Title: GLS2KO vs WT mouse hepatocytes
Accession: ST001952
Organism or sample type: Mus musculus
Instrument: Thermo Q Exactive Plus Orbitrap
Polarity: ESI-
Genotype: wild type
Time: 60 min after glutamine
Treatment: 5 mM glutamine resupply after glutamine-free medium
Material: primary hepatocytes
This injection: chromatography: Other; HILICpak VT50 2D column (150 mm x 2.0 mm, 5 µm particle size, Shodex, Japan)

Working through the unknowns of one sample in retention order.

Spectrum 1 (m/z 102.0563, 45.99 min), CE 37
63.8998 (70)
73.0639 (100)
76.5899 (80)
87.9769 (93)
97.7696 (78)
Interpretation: The ion is C4H8NO2-. Much of the strong signal is not assigned to this ion.

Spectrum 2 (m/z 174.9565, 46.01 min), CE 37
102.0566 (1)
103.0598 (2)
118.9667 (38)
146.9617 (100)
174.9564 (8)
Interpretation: Reads as inorganic or metal-containing ion. (p = 0.80)

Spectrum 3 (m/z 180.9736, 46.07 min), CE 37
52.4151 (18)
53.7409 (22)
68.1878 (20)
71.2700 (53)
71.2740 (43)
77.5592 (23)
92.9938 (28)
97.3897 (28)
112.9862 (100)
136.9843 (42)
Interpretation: Reads as inorganic or metal-containing ion. (p = 0.80)

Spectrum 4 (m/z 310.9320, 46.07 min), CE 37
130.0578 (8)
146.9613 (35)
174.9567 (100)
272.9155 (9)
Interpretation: Reads as inorganic or metal-containing ion. (p = 0.65)

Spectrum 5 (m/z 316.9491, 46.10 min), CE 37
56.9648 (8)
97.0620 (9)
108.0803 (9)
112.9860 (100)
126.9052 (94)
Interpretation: Reads as inorganic or metal-containing ion. (p = 0.65) The spectrum may be mixed.

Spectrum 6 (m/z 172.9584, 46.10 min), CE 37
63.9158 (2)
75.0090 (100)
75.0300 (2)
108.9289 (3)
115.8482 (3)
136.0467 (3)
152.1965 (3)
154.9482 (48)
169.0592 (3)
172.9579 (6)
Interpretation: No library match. Formula: undetermined. Losses from the precursor: H2O to 154.9482. The spectrum may be mixed.

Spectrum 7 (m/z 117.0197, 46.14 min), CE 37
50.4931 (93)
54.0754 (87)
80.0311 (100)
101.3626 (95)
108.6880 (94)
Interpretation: The ion is C4H5O4-. A better scan would help confirm this. Much of the strong signal is not assigned to this ion.

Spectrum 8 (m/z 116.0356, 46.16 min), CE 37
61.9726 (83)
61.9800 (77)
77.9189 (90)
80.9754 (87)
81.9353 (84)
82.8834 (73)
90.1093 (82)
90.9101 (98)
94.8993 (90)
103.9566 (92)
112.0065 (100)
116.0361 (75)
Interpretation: Tentative composition C4H6NO3-. Much of the strong signal is not assigned to this ion.

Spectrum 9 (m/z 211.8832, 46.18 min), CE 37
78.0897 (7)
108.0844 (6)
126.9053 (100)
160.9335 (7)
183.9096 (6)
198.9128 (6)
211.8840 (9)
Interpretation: Reads as inorganic or metal-containing ion. (p = 0.65)

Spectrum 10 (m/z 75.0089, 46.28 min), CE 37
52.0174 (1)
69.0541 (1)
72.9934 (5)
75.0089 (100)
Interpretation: Ion C2H3O3-, likely [M-H]- of C2H4O3; structure open.

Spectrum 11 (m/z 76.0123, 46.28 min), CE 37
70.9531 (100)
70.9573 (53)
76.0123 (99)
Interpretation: The ion is C2H3O3-. What was isolated is the M+1 isotope of that ion.

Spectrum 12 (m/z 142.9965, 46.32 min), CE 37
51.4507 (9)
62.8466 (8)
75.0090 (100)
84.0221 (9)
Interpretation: Tentative composition C3H4NaO5-. Another ion of the same compound would help confirm this. (p = 0.72).
Peak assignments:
  75.0090: C2H3O3- (CHNaO2 lost)

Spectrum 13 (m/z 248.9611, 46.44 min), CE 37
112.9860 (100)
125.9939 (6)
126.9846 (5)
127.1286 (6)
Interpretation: Reads as inorganic or metal-containing ion. (p = 0.65)

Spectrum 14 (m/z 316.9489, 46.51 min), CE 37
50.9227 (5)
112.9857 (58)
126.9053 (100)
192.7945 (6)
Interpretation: Reads as inorganic or metal-containing ion. (p = 0.65) The spectrum may be mixed.

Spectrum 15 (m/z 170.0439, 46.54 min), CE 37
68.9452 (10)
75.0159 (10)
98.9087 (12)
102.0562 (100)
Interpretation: Ion C5H9NNaO4-, likely [M-H+HCOONa]- of C4H9NO2; structure open. Another ion of the same compound would help confirm this. (p = 0.74).
Peak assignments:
  102.0562: C4H8NO2- (CHNaO2 lost)

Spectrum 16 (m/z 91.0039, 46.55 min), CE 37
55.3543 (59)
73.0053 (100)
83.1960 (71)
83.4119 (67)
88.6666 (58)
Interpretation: Tentative composition C2H3O4-. Another ion of the same compound would help confirm this. Much of the strong signal is not assigned to this ion.

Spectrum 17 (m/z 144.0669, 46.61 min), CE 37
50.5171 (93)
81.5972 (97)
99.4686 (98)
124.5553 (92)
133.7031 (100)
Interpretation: The ion is C6H10NO3-. A better scan would help confirm this. Much of the strong signal is not assigned to this ion.

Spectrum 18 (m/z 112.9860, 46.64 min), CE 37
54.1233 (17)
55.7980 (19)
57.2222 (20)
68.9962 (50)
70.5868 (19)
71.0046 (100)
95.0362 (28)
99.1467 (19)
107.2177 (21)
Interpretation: Ion C2F3O2-, likely [M-H]- of C2HF3O2; structure open. Much of the strong signal is not assigned to this ion.

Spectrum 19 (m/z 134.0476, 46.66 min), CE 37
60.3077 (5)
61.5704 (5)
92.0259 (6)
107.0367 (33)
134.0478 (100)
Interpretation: Adenine, Nc1nc[nH]c2ncnc1-2; C5H5N5, [M-H]-. No standard was run. (p = 0.95).
Possible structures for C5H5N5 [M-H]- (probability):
  Adenine, Nc1nc[nH]c2ncnc1-2, p=95%
  something else, p=5%
Peak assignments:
  92.0259: C4H2N3- (CH2N2 lost)
  107.0367: C4H3N4- (HCN lost)
  134.0478: precursor
